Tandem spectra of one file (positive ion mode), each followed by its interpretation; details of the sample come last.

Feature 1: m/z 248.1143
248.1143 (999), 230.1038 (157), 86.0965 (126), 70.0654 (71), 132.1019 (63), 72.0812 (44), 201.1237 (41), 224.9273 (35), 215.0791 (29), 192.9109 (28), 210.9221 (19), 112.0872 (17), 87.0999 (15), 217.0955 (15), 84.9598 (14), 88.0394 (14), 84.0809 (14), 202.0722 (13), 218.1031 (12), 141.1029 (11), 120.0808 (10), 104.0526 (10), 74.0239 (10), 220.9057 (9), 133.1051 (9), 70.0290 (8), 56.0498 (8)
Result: Tentative composition C10H18NO6+. This scan alone may not settle the call. Estimated probability 0.70. RT 43 s.
Structure candidates for C10H17NO6 [M+H]+, most likely first: O=C(O)C1CCCN1C1OCC(O)C(O)C1O: 0.07; O=C(O)C1CCCN1C1OC(CO)C(O)C1O (in silico): 0.05; O=C(OC1C(CO)OC(O)C1O)C1CCCN1: 0.03; other: 0.85
Peaks: 56.0498: C3H6N+ (loss of C7H12O6); 70.0290: C3H4NO+ (loss of C7H14O5); 70.0654: C4H8N+ (loss of C6H10O6); 72.0812: C4H10N+ (loss of C6H8O6); 74.0239: C2H4NO2+ (loss of C8H14O4); 84.0809: C5H10N+ (loss of C5H8O6); 86.0965: C5H12N+ (loss of C5H6O6); 88.0394: C3H6NO2+ (loss of C7H12O4); 120.0808: C8H10N+ (loss of C2H8O6); 132.1019: C6H14NO2+ (loss of C4H4O4); 202.0722: C8H12NO5+ (loss of C2H6O); 215.0791: C9H13NO5+•; 218.1031: C9H16NO5+ (loss of CH2O); 248.1143: precursor

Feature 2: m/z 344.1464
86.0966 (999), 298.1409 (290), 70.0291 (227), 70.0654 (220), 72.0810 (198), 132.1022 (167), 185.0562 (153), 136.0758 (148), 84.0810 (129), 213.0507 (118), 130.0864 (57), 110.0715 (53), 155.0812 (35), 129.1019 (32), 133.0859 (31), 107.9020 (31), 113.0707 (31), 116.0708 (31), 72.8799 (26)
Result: Ion C14H22N3O7+, likely [M+H]+ of C14H21N3O7; structure open. Class: Carboxylic acids and derivatives. Estimated probability 0.85. RT 58 s.
Peaks: 70.0291: C3H4NO+; 70.0654: C4H8N+; 72.0810: C4H10N+; 84.0810: C5H10N+; 86.0966: C5H12N+; 110.0715: C5H8N3+; 130.0864: C6H12NO2+; 132.1022: C6H14NO2+; 136.0758: C8H10NO+; 185.0562: C7H9N2O4+ (loss of C7H13NO3); 213.0507: C8H9N2O5+ (loss of C6H13NO2); 298.1409: C13H20N3O5+ (loss of CH2O2)

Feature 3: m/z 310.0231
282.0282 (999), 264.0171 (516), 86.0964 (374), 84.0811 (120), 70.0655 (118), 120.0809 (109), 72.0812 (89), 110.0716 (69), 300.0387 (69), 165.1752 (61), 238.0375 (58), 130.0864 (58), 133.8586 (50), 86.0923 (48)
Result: Mass differences fit CO to 282.0282, CH2O2 to 264.0171. Low-mass fragments fit 86.0964 C5H12N+, 84.0811 C5H10N+, 72.0812 C4H10N+, 70.0655 C4H8N+. Possible markers: 86.0964 (leucine or isoleucine immonium). Tentative formulas, best first: C9H12NO9S+ (score 0.41, explains 77%). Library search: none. RT 90 s.

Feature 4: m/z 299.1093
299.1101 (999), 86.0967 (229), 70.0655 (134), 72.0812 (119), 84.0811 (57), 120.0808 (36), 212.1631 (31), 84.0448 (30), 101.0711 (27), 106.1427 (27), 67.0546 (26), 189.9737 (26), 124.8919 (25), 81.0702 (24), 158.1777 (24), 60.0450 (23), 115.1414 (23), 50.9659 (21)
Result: [2M+H]+ of C5H11NO2S; best candidate, uncertain: Methionine, CSCCC(N)C(=O)O. Another ion of the same compound would help confirm this. Estimated probability 0.57. RT 169 s.
Peaks: 60.0450: C2H6NO+; 67.0546: C5H7+; 70.0655: C4H8N+; 72.0812: C4H10N+; 81.0702: C6H9+; 84.0448: C4H6NO+; 84.0811: C5H10N+; 86.0967: C5H12N+; 101.0711: C4H9N2O+ (loss of C6H14O3S2); 120.0808: C8H10N+ (loss of C2H13NO4S2); 299.1101: precursor

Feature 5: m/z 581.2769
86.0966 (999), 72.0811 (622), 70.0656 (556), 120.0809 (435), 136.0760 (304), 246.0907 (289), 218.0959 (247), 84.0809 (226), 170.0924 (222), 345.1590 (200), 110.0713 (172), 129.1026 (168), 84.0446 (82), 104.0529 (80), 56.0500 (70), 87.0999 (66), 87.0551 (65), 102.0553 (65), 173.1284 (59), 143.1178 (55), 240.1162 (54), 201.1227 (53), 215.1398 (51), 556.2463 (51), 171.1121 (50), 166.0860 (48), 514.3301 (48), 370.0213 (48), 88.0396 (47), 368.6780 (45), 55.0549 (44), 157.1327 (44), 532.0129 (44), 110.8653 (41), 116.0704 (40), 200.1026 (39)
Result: Low-mass fragments fit 136.0760 C8H10NO+, 129.1026 C6H13N2O+, 120.0809 C8H10N+, 110.0713 C5H8N3+, 102.0553 C4H8NO2+, 87.0551 C3H7N2O+, 86.0966 C5H12N+, 84.0809 C5H10N+, 84.0446 C4H6NO+, 72.0811 C4H10N+, 70.0656 C4H8N+, 56.0500 C3H6N+. Possible markers: 136.0760 (tyrosine immonium), 120.0809 (phenylalanine immonium), 110.0713 (histidine immonium). No confident formula. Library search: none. RT 190 s.

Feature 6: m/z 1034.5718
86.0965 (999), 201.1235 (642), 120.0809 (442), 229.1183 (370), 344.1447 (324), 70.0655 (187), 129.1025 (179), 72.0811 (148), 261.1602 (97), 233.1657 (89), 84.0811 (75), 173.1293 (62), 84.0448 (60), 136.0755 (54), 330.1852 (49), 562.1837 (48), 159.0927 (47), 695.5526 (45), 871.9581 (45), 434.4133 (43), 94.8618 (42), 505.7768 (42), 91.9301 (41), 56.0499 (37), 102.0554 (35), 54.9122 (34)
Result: Tentative composition C49H80N9O15+. Estimated probability 0.59. RT 267 s.
Peaks: 70.0655: C4H8N+; 72.0811: C4H10N+; 84.0448: C4H6NO+; 84.0811: C5H10N+; 86.0965: C5H12N+; 120.0809: C8H10N+; 129.1025: C6H13N2O+; 136.0755: C8H10NO+; 159.0927: C10H11N2+; 173.1293: C8H17N2O2+; 201.1235: C9H17N2O3+; 229.1183: C10H17N2O4+; 233.1657: C14H21N2O+; 261.1602: C15H21N2O2+

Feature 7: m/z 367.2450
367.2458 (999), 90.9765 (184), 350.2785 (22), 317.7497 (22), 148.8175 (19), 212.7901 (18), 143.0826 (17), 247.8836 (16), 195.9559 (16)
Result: Tentative composition C19H36NaO5+. Another ion of the same compound would help confirm this. RT 307 s.

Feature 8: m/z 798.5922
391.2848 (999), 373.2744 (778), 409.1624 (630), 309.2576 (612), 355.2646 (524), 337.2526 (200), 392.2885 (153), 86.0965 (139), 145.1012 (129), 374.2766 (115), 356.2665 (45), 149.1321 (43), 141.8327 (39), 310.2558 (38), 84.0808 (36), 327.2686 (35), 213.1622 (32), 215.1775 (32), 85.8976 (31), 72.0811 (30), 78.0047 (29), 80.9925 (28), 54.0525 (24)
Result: Tentatively 12-Ketolithocholic acid, CC(CCC(=O)O)C1CCC2C3CCC4CC(O)CCC4(C)C3CC(=O)C12C or a related isomer (C24H38O4, [2M+NH4]+). Another ion of the same compound would help confirm this. Estimated probability 0.68. RT 323 s.
Peaks: 86.0965: C5H12N+; 145.1012: C11H13+; 149.1321: C11H17+; 309.2576: C23H33+; 337.2526: C24H33O+; 355.2646: C24H35O2+; 373.2744: C24H37O3+; 391.2848: C24H39O4+
